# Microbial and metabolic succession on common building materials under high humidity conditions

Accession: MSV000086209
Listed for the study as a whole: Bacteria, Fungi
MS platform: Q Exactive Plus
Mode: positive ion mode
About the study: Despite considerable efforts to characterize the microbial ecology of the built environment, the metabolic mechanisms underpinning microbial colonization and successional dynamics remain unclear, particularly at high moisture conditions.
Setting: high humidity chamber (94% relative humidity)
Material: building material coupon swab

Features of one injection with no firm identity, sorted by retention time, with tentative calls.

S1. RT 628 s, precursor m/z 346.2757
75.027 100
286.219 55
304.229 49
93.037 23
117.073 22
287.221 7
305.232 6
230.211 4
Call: Formula candidates: C19H40NO2S+ 0.19. Mass differences fit C3H6 to 304.229.

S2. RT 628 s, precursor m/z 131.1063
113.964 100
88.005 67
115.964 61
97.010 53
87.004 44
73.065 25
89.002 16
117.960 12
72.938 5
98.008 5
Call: Likely formula C7H14O2 ([M+H]+, ion C7H15O2+). Some main peaks are unassigned, so the spectrum may be mixed.

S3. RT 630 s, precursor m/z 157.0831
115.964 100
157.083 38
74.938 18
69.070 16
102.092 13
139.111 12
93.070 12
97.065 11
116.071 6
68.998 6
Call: Composition C6H14NaO3+; not identified further. This ion alone may not settle the call. Some main peaks are unassigned, so the spectrum may be mixed.

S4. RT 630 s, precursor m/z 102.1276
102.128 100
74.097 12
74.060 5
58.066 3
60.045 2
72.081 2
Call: [M+H]+ of C6H15N, probably Triethylamine, CCN(CC)CC. Likely class: Organonitrogen compounds.
Peak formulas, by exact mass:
  m/z 102.128 C6H16N+ (precursor)
  m/z 74.097 C4H12N+
  m/z 72.081 C4H10N+
  m/z 58.066 C3H8N+
Structure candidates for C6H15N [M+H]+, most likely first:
  Triethylamine, CCN(CC)CC 0.81
  other 0.19

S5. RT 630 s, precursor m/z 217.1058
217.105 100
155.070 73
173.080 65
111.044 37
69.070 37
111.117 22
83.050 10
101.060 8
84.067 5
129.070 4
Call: Formula candidates: C10H17O5+ 0.78. Top candidate: [M+H]+ of C10H16O5. Under C10H17O5+: fragments: 173.080 C8H13O4+, 155.070 C8H11O3+, 111.117 C8H15+, 111.044 C6H7O2+, 101.060 C5H9O2+, 83.050 C5H7O+, 69.070 C5H9+.

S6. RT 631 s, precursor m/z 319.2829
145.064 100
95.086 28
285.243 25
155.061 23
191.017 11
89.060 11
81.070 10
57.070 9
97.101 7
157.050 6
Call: Ion formula probably C18H39O4+.

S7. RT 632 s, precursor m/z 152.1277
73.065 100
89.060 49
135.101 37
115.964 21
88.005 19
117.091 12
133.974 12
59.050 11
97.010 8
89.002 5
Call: [M+NH4]+ of C6H14O3; best candidate, uncertain: 2-(2-Ethoxyethoxy)ethanol, CCOCCOCCO. Likely class: Organooxygen compounds.
Peak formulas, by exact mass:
  m/z 135.101 C6H15O3+
  m/z 117.091 C6H13O2+
  m/z 89.060 C4H9O2+
  m/z 73.065 C4H9O+
  m/z 59.050 C3H7O+
Structure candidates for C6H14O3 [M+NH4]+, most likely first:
  2-(2-Ethoxyethoxy)ethanol, CCOCCOCCO 0.65
  other 0.35

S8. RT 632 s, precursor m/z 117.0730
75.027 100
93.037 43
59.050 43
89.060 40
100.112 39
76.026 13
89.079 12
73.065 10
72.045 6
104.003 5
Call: Mass differences fit CO to 89.079, C3H6 to 75.027.

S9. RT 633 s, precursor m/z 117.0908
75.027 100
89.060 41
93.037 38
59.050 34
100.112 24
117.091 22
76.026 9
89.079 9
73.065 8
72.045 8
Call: Composition C6H13O2+; not identified further. A better scan would help confirm this. Some main peaks are unassigned, so the spectrum may be mixed.

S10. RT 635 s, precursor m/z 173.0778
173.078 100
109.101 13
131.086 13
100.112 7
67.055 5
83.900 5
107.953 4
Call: Composition C6H14NaO4+; not identified further. This ion alone may not settle the call.

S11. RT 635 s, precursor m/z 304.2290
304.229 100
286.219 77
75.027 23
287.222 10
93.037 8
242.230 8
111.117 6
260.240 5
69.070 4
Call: Formula candidates: C16H34NO2S+ 0.48. Mass differences fit H2O to 286.219. By mass alone: 111.117 C8H15+, 69.070 C5H9+.

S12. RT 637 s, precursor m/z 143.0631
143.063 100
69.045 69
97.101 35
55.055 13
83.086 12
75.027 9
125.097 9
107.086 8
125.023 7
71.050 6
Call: Likely formula C6H10N2S ([M+H]+, ion C6H11N2S+). A better scan would help confirm this.
Peak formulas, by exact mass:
  m/z 143.063 C6H11N2S+ (precursor)
  m/z 83.086 C6H11+
  m/z 75.027 C3H7S+
  m/z 69.045 C3H5N2+
  m/z 55.055 C4H7+
Structure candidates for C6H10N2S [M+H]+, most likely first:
  3-imidazol-1-ylpropane-1-thiol, SCCCn1ccnc1 0.34
  other 0.66

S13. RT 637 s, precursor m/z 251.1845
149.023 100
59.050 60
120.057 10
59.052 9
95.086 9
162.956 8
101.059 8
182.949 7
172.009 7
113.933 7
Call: Ion formula probably C12H27O5+. The call may need more than this one scan. Some main peaks are unassigned, so the spectrum may be mixed.

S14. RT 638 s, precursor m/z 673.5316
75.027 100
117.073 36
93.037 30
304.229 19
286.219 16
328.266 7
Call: Formula candidates: C41H73N2O3S+ 0.13.

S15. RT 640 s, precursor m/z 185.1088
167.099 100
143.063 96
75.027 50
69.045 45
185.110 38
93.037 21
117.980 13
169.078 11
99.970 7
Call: Mass differences fit H2O to 167.099, C3H6 to 143.063.

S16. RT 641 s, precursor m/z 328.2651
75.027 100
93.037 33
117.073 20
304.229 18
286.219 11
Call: Formula candidates: C19H38NOS+ 0.36. Mass differences fit C3H6 to 286.219.

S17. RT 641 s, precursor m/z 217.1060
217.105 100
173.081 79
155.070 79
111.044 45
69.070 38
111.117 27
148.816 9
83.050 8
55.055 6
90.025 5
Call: Formula candidates: C10H17O5+ 0.90. Top candidate: [M+H]+ of C10H16O5. Under C10H17O5+: main product ions: 173.081 C8H13O4+, 155.070 C8H11O3+, 111.117 C8H15+, 111.044 C6H7O2+, 83.050 C5H7O+, 69.070 C5H9+, 55.055 C4H7+.

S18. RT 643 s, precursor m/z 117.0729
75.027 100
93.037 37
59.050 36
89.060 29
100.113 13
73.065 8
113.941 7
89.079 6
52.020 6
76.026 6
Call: Mass differences fit C3H6 to 75.027.

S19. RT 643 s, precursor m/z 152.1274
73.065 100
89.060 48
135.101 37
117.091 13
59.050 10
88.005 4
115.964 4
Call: [M+NH4]+ of C6H14O3, probably 2-(2-Ethoxyethoxy)ethanol, CCOCCOCCO. Likely class: Organooxygen compounds.
Peak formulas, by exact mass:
  m/z 135.101 C6H15O3+
  m/z 117.091 C6H13O2+
  m/z 89.060 C4H9O2+
  m/z 73.065 C4H9O+ (*CCOCC)
  m/z 59.050 C3H7O+
Structure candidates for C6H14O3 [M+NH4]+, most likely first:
  2-(2-Ethoxyethoxy)ethanol, CCOCCOCCO 0.81
  other 0.19

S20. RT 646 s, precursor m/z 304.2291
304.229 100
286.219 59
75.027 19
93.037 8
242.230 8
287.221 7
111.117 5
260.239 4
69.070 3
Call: Formula candidates: C16H34NO2S+ 0.58. Top candidate: [M+H]+ of C16H33NO2S. Under C16H34NO2S+: main product ions: 286.219 C16H32NOS+, 260.239 C15H34NS+, 111.117 C8H15+, 93.037 C3H9OS+, 75.027 C3H7S+, 69.070 C5H9+. Mass differences fit H2O to 286.219.

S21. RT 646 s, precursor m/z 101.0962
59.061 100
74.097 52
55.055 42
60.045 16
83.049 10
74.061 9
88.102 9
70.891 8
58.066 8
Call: Ion formula probably C6H13O+. Some main peaks are unassigned, so the spectrum may be mixed.

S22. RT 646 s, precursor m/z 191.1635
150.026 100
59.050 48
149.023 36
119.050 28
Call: Ion formula probably C10H23O3+. Some main peaks are unassigned, so the spectrum may be mixed.

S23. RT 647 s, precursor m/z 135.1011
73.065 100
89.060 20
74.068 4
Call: [M+H]+ of C6H14O3, probably 2-(2-Ethoxyethoxy)ethanol, CCOCCOCCO. Likely class: Organooxygen compounds.
Peak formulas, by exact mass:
  m/z 89.060 C4H9O2+
  m/z 73.065 C4H9O+ (*CCOCC)
Structure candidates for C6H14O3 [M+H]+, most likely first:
  2-(2-Ethoxyethoxy)ethanol, CCOCCOCCO 0.80
  other 0.20

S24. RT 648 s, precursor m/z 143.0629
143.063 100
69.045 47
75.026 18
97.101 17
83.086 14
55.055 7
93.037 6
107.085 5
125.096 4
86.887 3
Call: Likely formula C6H10N2S ([M+H]+, ion C6H11N2S+). A better scan would help confirm this.
Peak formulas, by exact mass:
  m/z 143.063 C6H11N2S+ (precursor)
  m/z 83.086 C6H11+
  m/z 75.026 C3H7S+
  m/z 69.045 C3H5N2+
  m/z 55.055 C4H7+
Structure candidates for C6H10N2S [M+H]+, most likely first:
  3-imidazol-1-ylpropane-1-thiol, SCCCn1ccnc1 0.30
  other 0.70

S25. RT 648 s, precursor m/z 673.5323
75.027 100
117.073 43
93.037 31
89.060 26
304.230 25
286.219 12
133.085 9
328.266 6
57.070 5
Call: By mass alone: 89.060 C4H9O2+, 57.070 C4H9+. Commonly read as 89.060 (polyethylene glycol unit), though other structures fit.

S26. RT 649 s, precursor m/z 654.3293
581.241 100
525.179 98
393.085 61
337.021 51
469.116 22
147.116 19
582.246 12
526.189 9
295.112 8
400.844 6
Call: [M+NH4]+ of C33H50O8P2, probably CC(C)(C)c1ccc(OP2(=O)OCC3(CO2)COP(=O)(Oc2ccc(C(C)(C)C)cc2C(C)(C)C)OC3)c(C(C)(C)C)c1.
Peak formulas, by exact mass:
  m/z 581.241 C29H43O8P2+
  m/z 525.179 C25H35O8P2+
  m/z 469.116 C21H27O8P2+
  m/z 393.085 C15H23O8P2+
  m/z 295.112 C22H15O+
  m/z 147.116 C11H15+
Structure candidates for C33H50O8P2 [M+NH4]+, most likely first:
  CC(C)(C)c1ccc(OP2(=O)OCC3(CO2)COP(=O)(Oc2ccc(C(C)(C)C)cc2C(C)(C)C)OC3)c(C(C)(C)C)c1 0.71
  other 0.29

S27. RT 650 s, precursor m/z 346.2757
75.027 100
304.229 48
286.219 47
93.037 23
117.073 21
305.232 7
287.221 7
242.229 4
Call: Formula candidates: C19H40NO2S+ 0.19. Mass differences fit C3H6 to 304.229.

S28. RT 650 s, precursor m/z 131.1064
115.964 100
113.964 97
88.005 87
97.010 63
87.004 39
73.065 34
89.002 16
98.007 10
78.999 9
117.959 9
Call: Likely formula C7H14O2 ([M+H]+, ion C7H15O2+). Some main peaks are unassigned, so the spectrum may be mixed.

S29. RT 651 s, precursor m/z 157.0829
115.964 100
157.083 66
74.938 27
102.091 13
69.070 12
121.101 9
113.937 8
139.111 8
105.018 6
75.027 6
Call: Composition C6H14NaO3+; not identified further. This ion alone may not settle the call. Some main peaks are unassigned, so the spectrum may be mixed.

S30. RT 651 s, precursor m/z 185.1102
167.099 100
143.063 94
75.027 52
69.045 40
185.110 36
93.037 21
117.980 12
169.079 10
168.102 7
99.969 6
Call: Mass differences fit H2O to 167.099, C3H6 to 143.063. By mass alone: 69.045 C3H5N2+.
